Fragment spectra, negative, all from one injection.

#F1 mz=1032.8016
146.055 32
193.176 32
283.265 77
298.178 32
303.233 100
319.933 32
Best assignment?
Best ion formula, uncertain: C61H111NO9P-. Eluted at 790 s.
Peak assignments: m/z 283.265 C18H35O2- | m/z 303.233 C20H31O2-
Candidates for C61H112NO9P [M-H]-, with the chance of each: 22% CCCCCC=CCC=CCC=CCC=CCCCC(=O)OC(COC(=O)CCCCCCCCCCCCCCCCC)COP(=O)(O)OCCNC(=O)CCCCCCCCCCCCCCCCC | 5% CCC=CCC=CCC=CCC=CCCCCCCC(=O)OC(COC(=O)CCCCCCCCCCCCCCCCC)COP(=O)(O)OCCNC(=O)CCCCCCCCCCCCCCCCC | 73% other

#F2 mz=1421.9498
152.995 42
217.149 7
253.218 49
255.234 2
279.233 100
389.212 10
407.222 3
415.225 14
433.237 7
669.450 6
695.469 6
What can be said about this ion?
C79H139O17P2-; most likely C79H140O17P2 as [M-H]-. No structure assigned. Eluted at 799 s.
Peak assignments: m/z 253.218 C16H29O2- | m/z 279.233 C18H31O2- | m/z 415.225 C21H36O6P- | m/z 433.237 C21H38O7P-

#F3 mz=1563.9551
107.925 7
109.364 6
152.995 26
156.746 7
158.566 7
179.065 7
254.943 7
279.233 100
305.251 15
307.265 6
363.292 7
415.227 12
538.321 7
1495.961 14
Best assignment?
Tentatively the lipid CL 76:12 (C85H142O17P2, [M-H+HCOONa]-). This ion alone may not settle the call. Eluted at 803 s.
Peak assignments: m/z 279.233 C18H31O2- | m/z 305.251 C20H33O2- | m/z 307.265 C20H35O2- | m/z 363.292 C23H39O3-

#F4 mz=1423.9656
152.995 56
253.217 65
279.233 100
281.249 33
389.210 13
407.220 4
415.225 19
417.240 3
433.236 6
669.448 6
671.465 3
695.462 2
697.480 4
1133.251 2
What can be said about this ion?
Best ion formula, uncertain: C79H141O17P2-. Eluted at 810 s.
Peak assignments: m/z 253.217 C16H29O2- | m/z 279.233 C18H31O2- | m/z 281.249 C18H33O2- | m/z 389.210 C19H34O6P- | m/z 407.220 C19H36O7P- | m/z 415.225 C21H36O6P- | m/z 433.236 C21H38O7P-

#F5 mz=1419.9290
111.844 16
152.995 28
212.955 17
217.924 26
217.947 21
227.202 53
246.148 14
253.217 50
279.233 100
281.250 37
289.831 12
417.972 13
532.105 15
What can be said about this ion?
Tentatively the lipid CL 68:5 (C77H140O17P2, [M+Na-2H]-). This ion alone may not settle the call. Eluted at 810 s.
Peak assignments: m/z 217.924 C3NaO8P-• | m/z 227.202 C14H27O2- | m/z 253.217 C16H29O2- | m/z 281.250 C18H33O2-

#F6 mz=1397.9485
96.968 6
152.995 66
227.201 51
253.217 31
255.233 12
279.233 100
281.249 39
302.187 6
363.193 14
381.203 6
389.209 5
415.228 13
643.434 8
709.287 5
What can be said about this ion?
Tentatively the lipid CL 68:5 (C77H140O17P2, [M-H]-). A better scan would help confirm this. Eluted at 811 s.
Peak assignments: m/z 253.217 C16H29O2- | m/z 279.233 C18H31O2- | m/z 281.249 C18H33O2-

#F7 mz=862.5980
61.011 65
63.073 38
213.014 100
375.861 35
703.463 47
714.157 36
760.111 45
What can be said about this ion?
Best ion formula, uncertain: C49H85NO9P-. The spectrum may be mixed. Eluted at 826 s.

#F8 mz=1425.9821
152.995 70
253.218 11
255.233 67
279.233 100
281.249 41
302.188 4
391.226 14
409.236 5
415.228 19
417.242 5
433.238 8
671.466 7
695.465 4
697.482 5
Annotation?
Best ion formula, uncertain: C79H143O17P2-. Eluted at 831 s.
Peak assignments: m/z 253.218 C16H29O2- | m/z 255.233 C16H31O2- | m/z 279.233 C18H31O2- | m/z 281.249 C18H33O2- | m/z 391.226 C19H36O6P- | m/z 409.236 C19H38O7P- | m/z 417.242 C21H38O6P- | m/z 433.238 C21H38O7P-

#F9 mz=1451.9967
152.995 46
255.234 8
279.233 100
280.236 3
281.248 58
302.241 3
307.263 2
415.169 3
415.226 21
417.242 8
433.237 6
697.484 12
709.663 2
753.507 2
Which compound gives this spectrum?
Best ion formula, uncertain: C81H145O17P2-. Eluted at 833 s.
Peak assignments: m/z 255.234 C16H31O2- | m/z 279.233 C18H31O2- | m/z 281.248 C18H33O2- | m/z 415.226 C21H36O6P- | m/z 417.242 C21H38O6P- | m/z 433.237 C21H38O7P-

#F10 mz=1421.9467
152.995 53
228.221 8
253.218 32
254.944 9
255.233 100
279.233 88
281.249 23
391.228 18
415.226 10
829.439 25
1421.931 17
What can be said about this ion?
Best ion formula, uncertain: C79H139O17P2-. A better scan would help confirm this. Eluted at 833 s.
Peak assignments: m/z 253.218 C16H29O2- | m/z 255.233 C16H31O2- | m/z 279.233 C18H31O2- | m/z 281.249 C18H33O2- | m/z 415.226 C21H36O6P-

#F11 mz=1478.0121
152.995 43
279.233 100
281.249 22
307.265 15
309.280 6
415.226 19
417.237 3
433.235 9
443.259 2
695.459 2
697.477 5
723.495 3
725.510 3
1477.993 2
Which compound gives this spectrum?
Best ion formula, uncertain: C83H145O17P2-. The selected precursor is its M+2 isotope peak. Eluted at 834 s.

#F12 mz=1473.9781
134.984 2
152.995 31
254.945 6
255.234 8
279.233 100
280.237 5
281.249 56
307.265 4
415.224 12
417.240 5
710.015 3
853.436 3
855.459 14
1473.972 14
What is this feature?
Best ion formula, uncertain: C83H143O17P2-. Eluted at 834 s.
Peak assignments: m/z 255.234 C16H31O2- | m/z 279.233 C18H31O2- | m/z 281.249 C18H33O2- | m/z 1473.972 C83H143O17P2- precursor

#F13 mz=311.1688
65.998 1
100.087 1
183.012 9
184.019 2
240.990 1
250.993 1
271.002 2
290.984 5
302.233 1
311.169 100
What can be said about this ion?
Composition C17H27O3S-; not identified further. Eluted at 835 s.

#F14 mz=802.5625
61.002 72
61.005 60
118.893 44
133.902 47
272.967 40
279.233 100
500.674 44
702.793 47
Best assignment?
Tentatively the lipid PC 34:2 (C42H80NO8P, [M+HCOO]-). Some main peaks are unassigned, so the spectrum may be mixed. Eluted at 835 s.

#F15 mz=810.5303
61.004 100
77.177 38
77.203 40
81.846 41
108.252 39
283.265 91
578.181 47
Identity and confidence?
Best ion formula, uncertain: C44H77NO10P-. Some main peaks are unassigned, so the spectrum may be mixed. Eluted at 840 s.

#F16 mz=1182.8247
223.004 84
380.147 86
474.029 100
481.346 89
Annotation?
Best ion formula, uncertain: C62H108N11O11-. This ion alone may not settle the call. Eluted at 849 s.

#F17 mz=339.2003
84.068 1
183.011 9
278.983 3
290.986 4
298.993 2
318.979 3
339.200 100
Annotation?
C19H31O3S-; most likely C19H32O3S as [M-H]-. No structure assigned. Eluted at 850 s.

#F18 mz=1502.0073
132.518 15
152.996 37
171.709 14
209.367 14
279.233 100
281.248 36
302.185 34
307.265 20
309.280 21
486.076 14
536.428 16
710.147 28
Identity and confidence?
Tentatively the lipid CL 74:6 (C83H150O17P2, [M+Na-2H]-). This ion alone may not settle the call. Eluted at 852 s.
Peak assignments: m/z 281.248 C16H34NaO2- | m/z 307.265 C20H35O2-

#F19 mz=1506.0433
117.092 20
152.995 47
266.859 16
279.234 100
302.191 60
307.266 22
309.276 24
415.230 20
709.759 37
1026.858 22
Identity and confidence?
Tentatively the lipid CL 76:7 (C85H152O17P2, [M-H]-). Eluted at 852 s.
Peak assignments: m/z 117.092 C6H13O2- | m/z 279.234 C18H31O2- | m/z 302.191 C19H26O3-• | m/z 307.266 C20H35O2- | m/z 415.230 C28H31O3-

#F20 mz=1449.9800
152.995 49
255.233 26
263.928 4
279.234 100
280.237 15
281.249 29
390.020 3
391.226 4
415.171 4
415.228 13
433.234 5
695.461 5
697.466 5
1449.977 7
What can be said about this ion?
Best ion formula, uncertain: C81H143O17P2-. Likely class: Glycerophospholipids. A better scan would help confirm this. Eluted at 854 s.
Peak assignments: m/z 255.233 C16H31O2- | m/z 279.234 C18H31O2- | m/z 281.249 C18H33O2- | m/z 391.226 C19H36O6P- | m/z 1449.977 C81H143O17P2- precursor

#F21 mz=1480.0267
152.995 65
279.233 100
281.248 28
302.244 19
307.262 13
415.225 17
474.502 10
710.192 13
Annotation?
Best ion formula, uncertain: C83H149O17P2-. A better scan would help confirm this. Eluted at 856 s.

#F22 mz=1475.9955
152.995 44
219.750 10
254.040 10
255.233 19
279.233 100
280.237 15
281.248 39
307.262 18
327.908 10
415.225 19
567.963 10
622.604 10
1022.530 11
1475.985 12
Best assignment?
Best ion formula, uncertain: C83H145O17P2-. Eluted at 856 s.
Peak assignments: m/z 152.995 C3H6O5P- | m/z 255.233 C16H31O2- | m/z 279.233 C18H31O2- | m/z 1022.530 C53H84O15P2-• | m/z 1475.985 C83H145O17P2- precursor

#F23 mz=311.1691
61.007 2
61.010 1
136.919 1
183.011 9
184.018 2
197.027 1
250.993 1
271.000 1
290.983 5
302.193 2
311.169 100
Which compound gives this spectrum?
Composition C17H27O3S-; not identified further. Eluted at 857 s.

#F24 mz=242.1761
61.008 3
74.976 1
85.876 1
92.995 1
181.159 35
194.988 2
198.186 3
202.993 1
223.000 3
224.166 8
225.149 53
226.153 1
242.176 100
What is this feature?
Best ion formula, uncertain: C13H24NO3-. The call may need more than this one scan. Eluted at 863 s.

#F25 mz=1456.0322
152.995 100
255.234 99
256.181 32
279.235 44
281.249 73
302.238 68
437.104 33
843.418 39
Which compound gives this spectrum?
Best ion formula, uncertain: C81H149O17P2-. Eluted at 865 s.
Peak assignments: m/z 152.995 C3H6O5P- | m/z 255.234 C16H31O2- | m/z 279.235 C18H31O2- | m/z 281.249 C18H33O2-

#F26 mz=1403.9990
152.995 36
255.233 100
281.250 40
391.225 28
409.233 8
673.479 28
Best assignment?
C77H145O17P2-; most likely C77H146O17P2 as [M-H]-. No structure assigned. A better scan would help confirm this. Eluted at 867 s.
Peak assignments: m/z 255.233 C16H31O2- | m/z 281.250 C18H33O2-

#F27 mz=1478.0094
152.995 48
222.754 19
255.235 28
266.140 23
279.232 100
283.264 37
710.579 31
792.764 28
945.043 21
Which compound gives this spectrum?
Best ion formula, uncertain: C83H147O17P2-. Eluted at 868 s.

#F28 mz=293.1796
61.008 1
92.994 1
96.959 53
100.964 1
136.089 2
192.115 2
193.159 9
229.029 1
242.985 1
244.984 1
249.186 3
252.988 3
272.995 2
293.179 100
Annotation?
C14H29O4S-; most likely C14H30O4S as [M-H]-. No structure assigned. Eluted at 871 s.

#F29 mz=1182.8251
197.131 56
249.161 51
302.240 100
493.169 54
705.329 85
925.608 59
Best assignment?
Best ion formula, uncertain: C62H108N11O11-. This ion alone may not settle the call. Eluted at 871 s.
Peak assignments: m/z 197.131 C10H17N2O2- | m/z 249.161 C14H21N2O2- | m/z 925.608 C50H81N6O10-

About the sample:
Organism or sample type: Mus musculus
MS platform: Thermo Q Exactive HF-X Orbitrap
Genotype: wild type
Strain: C57BL/6J
Extract: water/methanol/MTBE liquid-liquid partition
Material: liver
Method: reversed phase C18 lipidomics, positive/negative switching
Run details: experimental factor(s): p53 +/+
Study: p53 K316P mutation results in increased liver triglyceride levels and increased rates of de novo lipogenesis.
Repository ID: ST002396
